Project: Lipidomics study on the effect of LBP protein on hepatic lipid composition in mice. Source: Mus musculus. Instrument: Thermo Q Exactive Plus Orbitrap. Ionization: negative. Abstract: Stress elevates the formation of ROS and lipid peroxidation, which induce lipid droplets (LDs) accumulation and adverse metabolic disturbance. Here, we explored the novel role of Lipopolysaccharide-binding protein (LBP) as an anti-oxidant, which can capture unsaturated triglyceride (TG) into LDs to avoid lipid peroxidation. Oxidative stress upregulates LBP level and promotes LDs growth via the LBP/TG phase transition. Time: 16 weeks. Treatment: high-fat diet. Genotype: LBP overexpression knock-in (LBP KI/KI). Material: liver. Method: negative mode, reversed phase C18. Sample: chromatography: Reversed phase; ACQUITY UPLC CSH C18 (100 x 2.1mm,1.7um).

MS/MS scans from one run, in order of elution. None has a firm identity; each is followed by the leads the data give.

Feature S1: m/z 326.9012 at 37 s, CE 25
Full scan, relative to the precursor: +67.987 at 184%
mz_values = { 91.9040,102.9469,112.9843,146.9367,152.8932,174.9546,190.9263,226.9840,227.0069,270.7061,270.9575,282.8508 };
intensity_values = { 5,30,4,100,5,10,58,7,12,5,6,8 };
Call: Likely inorganic or metal-containing ion. Confidence 0.80.

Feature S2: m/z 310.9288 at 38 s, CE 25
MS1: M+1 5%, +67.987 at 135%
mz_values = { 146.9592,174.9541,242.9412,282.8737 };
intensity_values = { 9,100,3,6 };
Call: Likely inorganic or metal-containing ion. Confidence 0.80.

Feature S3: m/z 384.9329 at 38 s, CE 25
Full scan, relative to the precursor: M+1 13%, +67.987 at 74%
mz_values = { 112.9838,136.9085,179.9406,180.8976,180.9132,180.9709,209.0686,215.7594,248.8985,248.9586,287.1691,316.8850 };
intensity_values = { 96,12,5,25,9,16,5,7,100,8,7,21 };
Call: Likely inorganic or metal-containing ion. Confidence 0.80.

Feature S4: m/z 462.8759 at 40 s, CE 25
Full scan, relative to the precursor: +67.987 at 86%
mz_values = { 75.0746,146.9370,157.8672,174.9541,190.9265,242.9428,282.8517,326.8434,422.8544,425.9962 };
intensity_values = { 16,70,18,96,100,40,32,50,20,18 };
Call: Likely inorganic or metal-containing ion. Confidence 0.80.

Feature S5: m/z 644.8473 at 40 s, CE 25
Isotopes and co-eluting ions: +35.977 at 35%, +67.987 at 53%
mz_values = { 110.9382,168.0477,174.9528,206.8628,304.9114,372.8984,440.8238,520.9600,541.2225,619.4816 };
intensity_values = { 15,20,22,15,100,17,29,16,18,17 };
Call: Likely inorganic or metal-containing ion. Confidence 0.80.

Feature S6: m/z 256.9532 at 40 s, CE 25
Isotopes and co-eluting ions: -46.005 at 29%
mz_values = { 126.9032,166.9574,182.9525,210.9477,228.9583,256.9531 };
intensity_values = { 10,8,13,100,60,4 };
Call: Likely inorganic or metal-containing ion. Confidence 0.80.

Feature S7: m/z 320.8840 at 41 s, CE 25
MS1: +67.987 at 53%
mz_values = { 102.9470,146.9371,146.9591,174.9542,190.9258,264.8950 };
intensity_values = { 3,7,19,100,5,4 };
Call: Likely inorganic or metal-containing ion. Confidence 0.80.

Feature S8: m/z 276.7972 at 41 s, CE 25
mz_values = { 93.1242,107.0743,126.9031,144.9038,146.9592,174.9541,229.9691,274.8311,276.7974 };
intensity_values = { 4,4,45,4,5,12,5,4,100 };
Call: Likely inorganic or metal-containing ion. This scan alone may not settle the call. Confidence 0.78.

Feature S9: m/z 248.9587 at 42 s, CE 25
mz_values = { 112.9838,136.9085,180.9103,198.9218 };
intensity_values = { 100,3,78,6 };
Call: Likely inorganic or metal-containing ion. This scan alone may not settle the call. Confidence 0.78. The spectrum may be mixed.

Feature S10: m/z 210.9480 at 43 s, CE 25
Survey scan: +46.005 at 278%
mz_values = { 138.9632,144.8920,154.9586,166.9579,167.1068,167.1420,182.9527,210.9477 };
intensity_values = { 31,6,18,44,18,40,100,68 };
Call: Likely inorganic or metal-containing ion. Confidence 0.80.

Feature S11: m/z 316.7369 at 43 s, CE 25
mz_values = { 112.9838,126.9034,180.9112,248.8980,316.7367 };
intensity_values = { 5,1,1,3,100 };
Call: Likely inorganic or metal-containing ion. Confidence 0.80.

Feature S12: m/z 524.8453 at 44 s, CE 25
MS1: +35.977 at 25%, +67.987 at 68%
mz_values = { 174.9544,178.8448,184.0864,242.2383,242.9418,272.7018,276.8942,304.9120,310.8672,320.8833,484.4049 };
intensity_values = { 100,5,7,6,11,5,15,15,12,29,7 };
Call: Likely inorganic or metal-containing ion. Confidence 0.80.

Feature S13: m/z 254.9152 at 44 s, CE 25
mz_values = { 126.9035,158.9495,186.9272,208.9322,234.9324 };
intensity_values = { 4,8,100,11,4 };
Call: Likely inorganic or metal-containing ion. Confidence 0.80. The spectrum may be mixed.

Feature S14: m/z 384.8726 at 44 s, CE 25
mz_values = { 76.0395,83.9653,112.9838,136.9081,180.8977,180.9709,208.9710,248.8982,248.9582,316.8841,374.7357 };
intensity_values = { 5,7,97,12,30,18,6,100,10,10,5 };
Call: Likely inorganic or metal-containing ion. Confidence 0.80. The spectrum may be mixed.

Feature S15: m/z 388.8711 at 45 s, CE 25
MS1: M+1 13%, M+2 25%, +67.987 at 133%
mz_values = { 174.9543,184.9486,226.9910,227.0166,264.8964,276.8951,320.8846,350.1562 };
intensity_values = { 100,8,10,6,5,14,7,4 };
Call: Likely inorganic or metal-containing ion. Confidence 0.80.

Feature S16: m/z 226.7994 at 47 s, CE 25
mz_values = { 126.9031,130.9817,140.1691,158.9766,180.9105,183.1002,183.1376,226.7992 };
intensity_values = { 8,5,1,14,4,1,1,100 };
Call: Likely inorganic or metal-containing ion. Confidence 0.80.

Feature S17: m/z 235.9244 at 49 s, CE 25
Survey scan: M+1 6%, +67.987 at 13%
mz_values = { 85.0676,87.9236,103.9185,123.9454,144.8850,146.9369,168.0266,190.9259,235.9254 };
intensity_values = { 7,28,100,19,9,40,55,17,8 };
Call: Likely inorganic or metal-containing ion. Confidence 0.80.

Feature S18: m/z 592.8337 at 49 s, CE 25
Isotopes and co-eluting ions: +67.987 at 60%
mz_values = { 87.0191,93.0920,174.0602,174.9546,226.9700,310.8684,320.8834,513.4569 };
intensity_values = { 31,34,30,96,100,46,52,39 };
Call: Likely inorganic or metal-containing ion. This scan alone may not settle the call. Confidence 0.78.

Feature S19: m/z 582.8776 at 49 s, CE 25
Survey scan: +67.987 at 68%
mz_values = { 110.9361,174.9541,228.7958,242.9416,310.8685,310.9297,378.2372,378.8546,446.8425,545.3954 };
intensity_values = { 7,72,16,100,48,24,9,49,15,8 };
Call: Likely inorganic or metal-containing ion. Confidence 0.80.

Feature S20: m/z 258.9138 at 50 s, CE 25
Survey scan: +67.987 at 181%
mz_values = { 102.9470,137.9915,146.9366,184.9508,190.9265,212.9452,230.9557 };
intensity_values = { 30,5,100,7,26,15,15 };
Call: Likely inorganic or metal-containing ion. Confidence 0.80.

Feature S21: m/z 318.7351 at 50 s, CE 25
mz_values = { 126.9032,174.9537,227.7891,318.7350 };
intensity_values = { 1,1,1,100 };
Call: Likely inorganic or metal-containing ion. This scan alone may not settle the call. Confidence 0.78.

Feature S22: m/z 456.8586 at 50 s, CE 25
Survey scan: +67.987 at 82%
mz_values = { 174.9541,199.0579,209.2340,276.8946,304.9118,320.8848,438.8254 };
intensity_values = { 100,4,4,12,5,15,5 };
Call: Likely inorganic or metal-containing ion. Confidence 0.80.
